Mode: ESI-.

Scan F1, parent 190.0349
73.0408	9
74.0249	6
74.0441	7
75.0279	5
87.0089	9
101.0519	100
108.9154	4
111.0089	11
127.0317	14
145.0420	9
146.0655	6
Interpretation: By mass alone: 111.0089 C5H3O3-, 87.0089 C3H3O3-, 74.0249 C2H4NO2-. No formula scored well. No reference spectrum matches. Eluted at 7.7 min. Energy setting: 77.

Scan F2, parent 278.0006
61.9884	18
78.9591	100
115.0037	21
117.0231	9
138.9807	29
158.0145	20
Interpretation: Formula candidates: C8H9ClN3O4S- (score 0.22, explains 90%); C7H9N3O5PS- (score 0.09, explains 59%). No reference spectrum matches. Eluted at 7.8 min. Energy setting: 77.

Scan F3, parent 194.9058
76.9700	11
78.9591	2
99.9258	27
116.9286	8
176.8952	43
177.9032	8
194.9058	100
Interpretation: Likely inorganic or metal-containing ion. Eluted at 7.9 min. Energy setting: 77.

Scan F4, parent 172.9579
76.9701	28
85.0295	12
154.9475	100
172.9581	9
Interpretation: Likely inorganic or metal-containing ion. Eluted at 7.9 min. Energy setting: 77.

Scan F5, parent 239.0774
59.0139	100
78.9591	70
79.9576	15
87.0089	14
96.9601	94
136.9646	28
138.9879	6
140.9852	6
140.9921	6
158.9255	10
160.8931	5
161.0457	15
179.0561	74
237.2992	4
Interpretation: The ion is C8H15O8-. Eluted at 7.7 min. Energy setting: 77.

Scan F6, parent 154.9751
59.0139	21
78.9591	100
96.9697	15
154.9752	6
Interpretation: [M-H]- of C2H5O6P, probably 2-Phosphoglycolic Acid, O=C(O)COP(=O)(O)O. Likely class: Organic phosphoric acids and derivatives. The spectrum may be mixed. Eluted at 7.9 min. Energy setting: 77.
Annotated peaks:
  59.0139: C2H3O2- acetate or sugar cross-ring ion
  78.9591: O3P- metaphosphate
  96.9697: H2O4P- dihydrogen phosphate
  154.9752: C2H4O6P- precursor
Ranked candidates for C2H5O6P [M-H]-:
  2-Phosphoglycolic Acid, O=C(O)COP(=O)(O)O 0.82
  none of these 0.18

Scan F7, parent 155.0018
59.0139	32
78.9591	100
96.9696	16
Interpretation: Likely inorganic or metal-containing ion. Eluted at 7.9 min. Energy setting: 77.

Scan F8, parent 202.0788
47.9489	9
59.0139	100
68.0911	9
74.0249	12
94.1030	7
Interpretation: No formula scored well. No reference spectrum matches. Eluted at 7.7 min. Energy setting: 77.

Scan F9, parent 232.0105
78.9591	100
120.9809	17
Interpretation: [M+Na-2H]- of C4H10N3O5P, probably Phosphocreatine, CN(CC(=O)O)C(=N)NP(=O)(O)O. Likely class: Carboxylic acids and derivatives. This ion alone may not settle the call. Eluted at 7.9 min. Energy setting: 77.
Annotated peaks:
  78.9591: O3P- metaphosphate

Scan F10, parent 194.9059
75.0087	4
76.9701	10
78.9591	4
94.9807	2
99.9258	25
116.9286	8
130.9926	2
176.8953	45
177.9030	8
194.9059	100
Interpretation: Likely inorganic or metal-containing ion. Eluted at 7.8 min. Energy setting: 77.

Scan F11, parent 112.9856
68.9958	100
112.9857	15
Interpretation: [M-H]- of C2HF3O2, probably Trifluoroacetic acid, O=C(O)C(F)(F)F. Eluted at 7.8 min. Energy setting: 77.
Annotated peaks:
  68.9958: CF3- (CO2 lost)
  112.9857: C2F3O2- precursor
Ranked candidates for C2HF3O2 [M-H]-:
  Trifluoroacetic acid, O=C(O)C(F)(F)F 0.82
  none of these 0.18

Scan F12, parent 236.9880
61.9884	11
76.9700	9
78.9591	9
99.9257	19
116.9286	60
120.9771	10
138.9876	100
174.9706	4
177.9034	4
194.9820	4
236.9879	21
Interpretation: Likely inorganic or metal-containing ion. Eluted at 7.8 min. Energy setting: 77.

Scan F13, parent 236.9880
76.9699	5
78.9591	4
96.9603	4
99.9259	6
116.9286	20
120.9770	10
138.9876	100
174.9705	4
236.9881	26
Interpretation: Likely inorganic or metal-containing ion. Eluted at 7.7 min. Energy setting: 77.

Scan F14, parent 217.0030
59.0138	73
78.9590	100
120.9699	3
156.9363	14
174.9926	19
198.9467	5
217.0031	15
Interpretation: Precursor loses C2H2O to 174.9926. By mass alone: 59.0138 C2H3O2-. No formula scored well. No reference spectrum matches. Eluted at 7.9 min. Energy setting: 77.

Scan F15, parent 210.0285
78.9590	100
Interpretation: [M-H]- of C4H10N3O5P, probably Phosphocreatine, CN(CC(=O)O)C(=N)NP(=O)(O)O. Eluted at 7.9 min. Energy setting: 77.
Annotated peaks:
  78.9590: O3P- metaphosphate
Ranked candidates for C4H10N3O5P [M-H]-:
  Phosphocreatine, CN(CC(=O)O)C(=N)NP(=O)(O)O 0.79
  CC(NC(=N)NP(=O)(O)O)C(=O)O (in silico) 0.03
  none of these 0.18

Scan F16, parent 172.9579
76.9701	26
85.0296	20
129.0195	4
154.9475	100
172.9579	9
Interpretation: Likely inorganic or metal-containing ion. Eluted at 7.8 min. Energy setting: 77.

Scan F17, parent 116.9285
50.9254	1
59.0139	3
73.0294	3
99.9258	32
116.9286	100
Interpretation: No formula scored well. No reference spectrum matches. Eluted at 7.8 min. Energy setting: 77.

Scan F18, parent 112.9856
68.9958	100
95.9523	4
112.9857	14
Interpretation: [M-H]- of C2HF3O2, probably Trifluoroacetic acid, O=C(O)C(F)(F)F. Likely class: Carboxylic acids and derivatives. Eluted at 7.8 min. Energy setting: 77.
Annotated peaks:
  68.9958: CF3- (CO2 lost)
  112.9857: C2F3O2- precursor
Ranked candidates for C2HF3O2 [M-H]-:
  Trifluoroacetic acid, O=C(O)C(F)(F)F 0.81
  none of these 0.19

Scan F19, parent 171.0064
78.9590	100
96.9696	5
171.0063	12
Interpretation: Tentatively Glycerol 3-phosphate, O=P(O)(O)OCC(O)CO (C3H9O6P, [M-H]-). Eluted at 7.8 min. Energy setting: 77.
Annotated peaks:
  78.9590: O3P- (C3H8O3 lost)
  96.9696: H2O4P- (C3H6O2 lost)
  171.0063: C3H8O6P- precursor
Ranked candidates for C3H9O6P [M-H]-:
  Glycerol 3-phosphate, O=P(O)(O)OCC(O)CO 0.53
  Glycerol 2-phosphate, O=P(O)(O)OC(CO)CO 0.23
  none of these 0.24

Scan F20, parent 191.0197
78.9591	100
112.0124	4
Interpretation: Tentative composition C6H7O7-. Some main peaks are unassigned, so the spectrum may be mixed. Eluted at 7.9 min. Energy setting: 77.

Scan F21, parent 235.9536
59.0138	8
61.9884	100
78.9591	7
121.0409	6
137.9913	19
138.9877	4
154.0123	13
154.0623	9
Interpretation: No formula scored well. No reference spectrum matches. Eluted at 7.8 min. Energy setting: 77.

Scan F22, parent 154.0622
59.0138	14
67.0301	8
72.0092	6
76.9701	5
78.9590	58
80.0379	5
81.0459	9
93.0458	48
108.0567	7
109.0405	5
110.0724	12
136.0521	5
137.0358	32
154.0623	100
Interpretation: The ion is C6H8N3O2-. Eluted at 8.0 min. Energy setting: 77.
Annotated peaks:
  59.0138: C2H3O2- (C4H5N3 lost)
  67.0301: C3H3N2- (C3H5NO2 lost)
  72.0092: C2H2NO2- (C4H6N2 lost)
  81.0459: C4H5N2- (C2H3NO2 lost)
  93.0458: C5H5N2- (CH3NO2 lost)
  108.0567: C5H6N3- (CH2O2 lost)
  109.0405: C5H5N2O- (CH3NO lost)
  110.0724: C5H8N3- (CO2 lost)
  136.0521: C6H6N3O- (H2O lost)
  137.0358: C6H5N2O2- (NH3 lost)
  154.0623: C6H8N3O2- precursor

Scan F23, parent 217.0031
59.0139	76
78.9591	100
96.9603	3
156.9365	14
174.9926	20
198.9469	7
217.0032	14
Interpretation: Precursor loses C2H2O to 174.9926. By mass alone: 59.0139 C2H3O2-. Formula candidates: C4H11O6P2- (score 0.35, explains 51%). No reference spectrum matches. Eluted at 7.8 min. Energy setting: 77.

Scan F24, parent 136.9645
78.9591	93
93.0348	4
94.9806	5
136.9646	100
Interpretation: Tentative composition C2H2O5P-. Eluted at 7.8 min. Energy setting: 77.
Annotated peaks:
  78.9591: O3P- (C2H2O2 lost)
  136.9646: C2H2O5P- precursor
Ranked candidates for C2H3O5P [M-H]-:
  O=C1COP(=O)(O)O1 (in silico) 0.11
  none of these 0.89

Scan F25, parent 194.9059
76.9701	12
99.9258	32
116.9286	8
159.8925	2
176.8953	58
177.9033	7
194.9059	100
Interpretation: Likely inorganic or metal-containing ion. Eluted at 7.7 min. Energy setting: 77.

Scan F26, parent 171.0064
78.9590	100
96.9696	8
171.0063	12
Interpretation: Tentatively Glycerol 3-phosphate, O=P(O)(O)OCC(O)CO (C3H9O6P, [M-H]-). Eluted at 7.9 min. Energy setting: 77.
Annotated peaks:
  78.9590: O3P- (C3H8O3 lost)
  96.9696: H2O4P- (C3H6O2 lost)
  171.0063: C3H8O6P- precursor
Ranked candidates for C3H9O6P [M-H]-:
  Glycerol 3-phosphate, O=P(O)(O)OCC(O)CO 0.53
  Glycerol 2-phosphate, O=P(O)(O)OC(CO)CO 0.23
  none of these 0.24

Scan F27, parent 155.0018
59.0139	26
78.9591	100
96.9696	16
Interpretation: Likely inorganic or metal-containing ion. Eluted at 7.8 min. Energy setting: 77.

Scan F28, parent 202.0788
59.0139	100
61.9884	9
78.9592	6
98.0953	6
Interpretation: The ion is C12H13NP-. May be an in-source fragment. Some main peaks are unassigned, so the spectrum may be mixed. Eluted at 7.8 min. Energy setting: 77.

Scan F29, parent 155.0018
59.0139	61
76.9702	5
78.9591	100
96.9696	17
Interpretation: Likely inorganic or metal-containing ion. Eluted at 7.7 min. Energy setting: 77.

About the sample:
Source: Mus musculus
Acquired on: Thermo orbitrap exploris 240
Run details: genotype: control (empty vector); time: 2 h; material: differentiated brown adipocytes; treatment: 13C-labelled BCAA (Leu, Ile, Val) tracer; Cell; chromatography: HILIC; ACQUITY UPLC BEH Amide (100 × 2.1mm, 1.7um)
Study: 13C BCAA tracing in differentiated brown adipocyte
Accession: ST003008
